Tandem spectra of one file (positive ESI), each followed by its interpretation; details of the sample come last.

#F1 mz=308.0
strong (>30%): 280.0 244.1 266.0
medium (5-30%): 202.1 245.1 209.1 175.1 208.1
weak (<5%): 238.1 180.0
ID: Reads as inorganic or metal-containing ion. A better scan would help confirm this. It comes off at 55.5 min. CE 35.

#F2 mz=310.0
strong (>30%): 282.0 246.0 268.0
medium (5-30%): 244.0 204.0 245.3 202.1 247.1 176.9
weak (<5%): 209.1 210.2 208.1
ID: Reads as inorganic or metal-containing ion. A better scan would help confirm this. It comes off at 55.4 min. CE 35.

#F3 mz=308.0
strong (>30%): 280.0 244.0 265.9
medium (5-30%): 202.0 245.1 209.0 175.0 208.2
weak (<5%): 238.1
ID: Reads as inorganic or metal-containing ion. A better scan would help confirm this. It comes off at 55.4 min. CE 35.

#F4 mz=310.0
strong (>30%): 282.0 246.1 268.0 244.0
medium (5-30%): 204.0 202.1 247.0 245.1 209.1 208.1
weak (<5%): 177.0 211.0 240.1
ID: Reads as inorganic or metal-containing ion. A better scan would help confirm this. It comes off at 55.3 min. CE 35.

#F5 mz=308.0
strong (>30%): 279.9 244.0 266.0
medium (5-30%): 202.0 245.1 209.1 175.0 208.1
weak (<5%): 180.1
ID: Reads as inorganic or metal-containing ion. A better scan would help confirm this. It comes off at 55.3 min. CE 35.

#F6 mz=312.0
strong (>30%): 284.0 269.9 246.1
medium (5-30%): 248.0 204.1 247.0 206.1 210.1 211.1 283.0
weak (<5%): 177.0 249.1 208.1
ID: Reads as inorganic or metal-containing ion. A better scan would help confirm this. It comes off at 55.2 min. CE 35.

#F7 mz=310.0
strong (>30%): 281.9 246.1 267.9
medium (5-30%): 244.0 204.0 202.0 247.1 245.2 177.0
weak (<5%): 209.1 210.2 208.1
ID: Reads as inorganic or metal-containing ion. A better scan would help confirm this. It comes off at 55.4 min. CE 35.

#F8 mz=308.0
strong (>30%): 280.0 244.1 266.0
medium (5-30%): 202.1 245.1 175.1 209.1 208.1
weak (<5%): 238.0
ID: Reads as inorganic or metal-containing ion. A better scan would help confirm this. It comes off at 55.2 min. CE 35.

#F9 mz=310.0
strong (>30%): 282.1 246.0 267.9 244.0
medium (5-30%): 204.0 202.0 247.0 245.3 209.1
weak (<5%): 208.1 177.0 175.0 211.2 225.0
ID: Reads as inorganic or metal-containing ion. A better scan would help confirm this. It comes off at 55.4 min. CE 35.

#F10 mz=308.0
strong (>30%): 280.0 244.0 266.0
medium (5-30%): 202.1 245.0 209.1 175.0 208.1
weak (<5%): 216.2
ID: Reads as inorganic or metal-containing ion. A better scan would help confirm this. It comes off at 55.4 min. CE 35.

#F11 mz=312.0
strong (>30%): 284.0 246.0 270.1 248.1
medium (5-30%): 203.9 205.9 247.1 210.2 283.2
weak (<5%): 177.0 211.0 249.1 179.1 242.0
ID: Reads as inorganic or metal-containing ion. A better scan would help confirm this. It comes off at 55.4 min. CE 35.

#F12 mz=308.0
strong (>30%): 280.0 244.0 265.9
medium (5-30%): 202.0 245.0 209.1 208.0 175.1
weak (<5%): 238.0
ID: Reads as inorganic or metal-containing ion. A better scan would help confirm this. It comes off at 55.4 min. CE 35.

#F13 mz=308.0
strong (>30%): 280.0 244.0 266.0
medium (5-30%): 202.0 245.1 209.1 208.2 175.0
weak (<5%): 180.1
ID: Reads as inorganic or metal-containing ion. A better scan would help confirm this. It comes off at 55.4 min. CE 35.

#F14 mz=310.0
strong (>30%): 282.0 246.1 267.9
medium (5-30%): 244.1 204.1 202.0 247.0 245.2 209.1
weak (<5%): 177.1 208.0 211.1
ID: Reads as inorganic or metal-containing ion. It comes off at 55.2 min. CE 35.

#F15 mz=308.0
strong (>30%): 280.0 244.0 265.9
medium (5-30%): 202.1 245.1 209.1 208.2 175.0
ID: Reads as inorganic or metal-containing ion. A better scan would help confirm this. It comes off at 55.3 min. CE 35.

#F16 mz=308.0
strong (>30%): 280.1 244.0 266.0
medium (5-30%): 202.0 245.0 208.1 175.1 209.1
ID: Reads as inorganic or metal-containing ion. A better scan would help confirm this. It comes off at 55.2 min. CE 35.

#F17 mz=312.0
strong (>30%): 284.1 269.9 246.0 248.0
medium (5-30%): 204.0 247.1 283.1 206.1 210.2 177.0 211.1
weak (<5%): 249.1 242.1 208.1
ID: Reads as inorganic or metal-containing ion. A better scan would help confirm this. It comes off at 55.3 min. CE 35.

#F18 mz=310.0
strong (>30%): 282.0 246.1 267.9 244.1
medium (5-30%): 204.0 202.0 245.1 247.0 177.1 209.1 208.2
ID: Reads as inorganic or metal-containing ion. A better scan would help confirm this. It comes off at 55.3 min. CE 35.

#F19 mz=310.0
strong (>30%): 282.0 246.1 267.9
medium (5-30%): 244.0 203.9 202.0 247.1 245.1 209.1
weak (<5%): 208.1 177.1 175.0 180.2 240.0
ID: Reads as inorganic or metal-containing ion. A better scan would help confirm this. It comes off at 55.5 min. CE 35.

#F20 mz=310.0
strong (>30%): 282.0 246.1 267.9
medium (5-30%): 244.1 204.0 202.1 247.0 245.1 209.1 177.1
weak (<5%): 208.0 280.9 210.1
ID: Reads as inorganic or metal-containing ion. A better scan would help confirm this. It comes off at 55.3 min. CE 35.

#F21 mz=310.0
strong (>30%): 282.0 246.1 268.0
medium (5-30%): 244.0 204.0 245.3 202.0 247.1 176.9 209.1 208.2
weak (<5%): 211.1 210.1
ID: Reads as inorganic or metal-containing ion. A better scan would help confirm this. It comes off at 55.2 min. CE 35.

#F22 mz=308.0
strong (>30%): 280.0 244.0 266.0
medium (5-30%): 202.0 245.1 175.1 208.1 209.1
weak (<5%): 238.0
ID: Reads as inorganic or metal-containing ion. A better scan would help confirm this. It comes off at 55.3 min. CE 35.

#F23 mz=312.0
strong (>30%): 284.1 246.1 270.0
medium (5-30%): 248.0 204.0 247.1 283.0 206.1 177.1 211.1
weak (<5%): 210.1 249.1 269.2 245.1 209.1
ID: Reads as inorganic or metal-containing ion. A better scan would help confirm this. It comes off at 55.3 min. CE 35.

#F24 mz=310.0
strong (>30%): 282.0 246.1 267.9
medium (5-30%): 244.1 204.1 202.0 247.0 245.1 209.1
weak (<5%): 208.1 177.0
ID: Reads as inorganic or metal-containing ion. A better scan would help confirm this. It comes off at 55.3 min. CE 35.

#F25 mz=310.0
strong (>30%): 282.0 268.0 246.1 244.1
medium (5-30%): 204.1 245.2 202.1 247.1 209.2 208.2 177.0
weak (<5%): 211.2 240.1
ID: Reads as inorganic or metal-containing ion. A better scan would help confirm this. It comes off at 55.3 min. CE 35.

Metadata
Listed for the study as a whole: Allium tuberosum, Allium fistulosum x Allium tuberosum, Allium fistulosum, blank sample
Instrument: LTQ-FT (Thermo Fisher Scientific)
Sample metadata: organism: Allium fistulosum; tissue: leaf; cultivar: Nissatonegi
Data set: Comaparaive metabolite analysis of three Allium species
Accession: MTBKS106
